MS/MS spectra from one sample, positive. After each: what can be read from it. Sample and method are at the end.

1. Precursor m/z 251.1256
≤ 5 %: 206.1175	115.0753 [C6H11O2+]. 5–20 %: 69.0701 [C5H9+]	125.0596 [C7H9O2+]	97.0648 [C6H9O+]	199.0964 [C10H15O4+ (C2H5Na lost)]. 20–50 %: 161.0808 [C7H13O4+ (C5H7Na lost)]. > 50 %: 251.1251 [C12H20NaO4+ (precursor)]	217.1071	143.0703 [C7H11O3+].
Call: Best ion formula, uncertain: C12H20NaO4+. Estimated probability 0.59. Retention 1.6 min.

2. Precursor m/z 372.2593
20–50 %: 145.0859 [C7H13O3+]	109.0649 [C7H9O+]	167.0706 [C9H11O3+]. > 50 %: 89.0597 [C4H9O2+]	103.0389 [C4H7O3+]	133.0860	220.0971	95.0491 [C6H7O+]	137.0599 [C8H9O2+]	327.2023 [C14H31O8+ (C2H7N lost)].
Call: Best ion formula, uncertain: C16H38NO8+. A better scan would help confirm this. Estimated probability 0.84. Retention 1.7 min.

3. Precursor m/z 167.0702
5–20 %: 85.0648 [C5H9O+ (C4H2O2 lost)]	93.0699 [C7H9+ (C2H2O3 lost)]	81.0700 [C6H9+ (C3H2O3 lost)]	79.0544 [C6H7+ (C3H4O3 lost)]	121.0648 [C8H9O+ (CH2O2 lost)]. 20–50 %: 121.1011	107.0855	109.0648 [C7H9O+ (C2H2O2 lost)]	149.0961. > 50 %: 167.0703 [C9H11O3+ (precursor)].
Call: C9H11O3+; most likely C9H10O3 as [M+H]+. No structure assigned. Estimated probability 0.82. Retention 1.6 min.

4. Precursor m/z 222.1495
20–50 %: 87.0441 [C4H7O2+]	111.0804 [C7H11O+]	95.0491 [C6H7O+]	129.0910 [C7H13O2+ (C6H7N lost)]	99.0441 [C5H7O2+]	123.0804	165.0910 [C10H13O2+ (C3H7N lost)]. > 50 %: 222.1489 [C13H20NO2+ (precursor)]	136.1121	83.0856 [C6H11+].
Call: Best ion formula, uncertain: C13H20NO2+. Estimated probability 0.65. Retention 1.6 min.

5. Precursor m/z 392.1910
≤ 5 %: 196.1049	85.0285 [C4H5O2+]. 5–20 %: 214.1154	107.0490 [C7H7O+]	135.0804	168.0736. 20–50 %: 163.0754 [C10H11O2+]	195.1015 [C11H15O3+]. > 50 %: 213.1121 [C11H17O4+]	167.0703 [C9H11O3+].
Call: Tentatively Dihydrosyringin, COc1cc(CCCO)cc(OC)c1OC1OC(CO)C(O)C(O)C1O or a related isomer (C17H26O9, [M+NH4]+). Likely class: Organooxygen compounds. Estimated probability 0.62. Retention 1.6 min.
Ranked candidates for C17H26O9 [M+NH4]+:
  62% Dihydrosyringin, COc1cc(CCCO)cc(OC)c1OC1OC(CO)C(O)C(O)C1O
  38% something else

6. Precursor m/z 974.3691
5–20 %: 281.1013 [C14H17O6+]	227.0914 [C11H15O5+]	115.0389 [C5H7O3+]	153.0546 [C8H9O3+]	133.0495 [C5H9O4+]	186.0842	197.0807 [C10H13O4+]	194.0573. 20–50 %: 209.0808 [C11H13O4+]. > 50 %: 185.0808 [C9H13O4+].
Call: Best ion formula, uncertain: C40H64NO26+. Estimated probability 0.67. Retention 1.6 min.

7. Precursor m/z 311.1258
≤ 5 %: 269.1169 [C17H17O3+ (C2H2O lost)]	95.0478	225.1126. 5–20 %: 212.0788	225.0913 [C15H13O2+ (C4H6O2 lost)]	275.1057 [C19H15O2+ (2 H2O lost)]	251.1068 [C17H15O2+ (C2H4O2 lost)]. 20–50 %: 253.0855 [C16H13O3+ (C3H6O lost)]. > 50 %: 211.0754 [C14H11O2+].
Call: Best ion formula, uncertain: C19H19O4+. A better scan would help confirm this. Estimated probability 0.68. Retention 1.7 min.

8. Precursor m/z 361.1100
5–20 %: 208.0968	87.0441 [C4H7O2+]	165.0911 [C10H13O2+]	185.0810 [C9H13O4+]	182.0531	191.0701 [C11H11O3+]	163.0755 [C10H11O2+]	216.1234	199.0603 [C9H11O5+]. > 50 %: 181.0496 [C9H9O4+].
Call: Best ion formula, uncertain: C15H21O10+. Another ion of the same compound would help confirm this. Estimated probability 0.85. Retention 1.6 min.

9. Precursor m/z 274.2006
20–50 %: 153.0909	169.0860	95.0491 [C6H7O+]	109.0647 [C7H9O+]	274.1984 [C14H28NO4+ (precursor)]	193.0516	135.0804	101.0597 [C5H9O2+]. > 50 %: 58.0656 [C3H8N+]	99.0440 [C5H7O2+].
Call: Best ion formula, uncertain: C14H28NO4+. Estimated probability 0.55. Retention 1.7 min.

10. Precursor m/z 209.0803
5–20 %: 181.0858 [C10H13O3+ (CO lost)]	195.0607	125.0597 [C7H9O2+ (C4H4O2 lost)]	179.0660	151.0753 [C9H11O2+ (C2H2O2 lost)]. 20–50 %: 209.0800 [C11H13O4+ (precursor)]	179.0338 [C9H7O4+ (C2H6 lost)]	166.0625 [C9H10O3+•]. > 50 %: 194.0573 [C10H10O4+•]	178.0625 [C10H10O3+•].
Call: Best ion formula, uncertain: C11H13O4+. Estimated probability 0.88. Retention 1.6 min.

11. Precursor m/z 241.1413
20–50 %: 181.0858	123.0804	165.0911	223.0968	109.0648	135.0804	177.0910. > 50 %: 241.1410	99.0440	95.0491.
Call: Ranked ion formulas (unconfirmed): C13H21O4+ 0.71. If right, neutral C13H20O4, [M+H]+. Assuming C13H21O4+: assigned ions: 181.0858 C10H13O3+, 177.0910 C11H13O2+, 165.0911 C10H13O2+, 109.0648 C7H9O+, 99.0440 C5H7O2+, 95.0491 C6H7O+. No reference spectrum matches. Retention 1.6 min.

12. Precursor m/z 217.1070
5–20 %: 161.0808 [C7H13O4+ (C3H4O lost)]	79.0544 [C6H7+]	99.0440 [C5H7O2+]	57.0339 [C3H5O+]. 20–50 %: 183.1015	217.1070 [C10H17O5+ (precursor)]	97.0648 [C6H9O+]	125.0596 [C7H9O2+ (C3H8O3 lost)]. > 50 %: 143.0703 [C7H11O3+ (C3H6O2 lost)]	69.0702 [C5H9+].
Call: C10H17O5+; most likely C10H16O5 as [M+H]+. No structure assigned. Estimated probability 0.75. Retention 1.6 min.

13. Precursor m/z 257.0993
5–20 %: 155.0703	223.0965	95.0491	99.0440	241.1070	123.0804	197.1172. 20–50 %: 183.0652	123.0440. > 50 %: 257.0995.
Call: No confident formula. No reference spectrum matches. Retention 1.6 min.

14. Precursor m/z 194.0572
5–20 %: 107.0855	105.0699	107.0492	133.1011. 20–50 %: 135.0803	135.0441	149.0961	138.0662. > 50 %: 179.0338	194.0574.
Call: No confident formula. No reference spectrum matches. Retention 1.6 min.

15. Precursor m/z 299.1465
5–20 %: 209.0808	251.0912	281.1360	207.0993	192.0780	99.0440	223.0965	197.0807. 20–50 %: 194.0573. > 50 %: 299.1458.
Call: Best ion formula, uncertain: C13H24NaO6+. A better scan would help confirm this. Retention 1.6 min.

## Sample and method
Organism or sample type: Homo sapiens
Instrument: Q Exactive
Method: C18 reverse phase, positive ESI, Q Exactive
Material: oral cavity swab
Time: day 6
Extract: ethanol-water (9:1)
Keywords: SEED, untargeted metabolomics, fecal
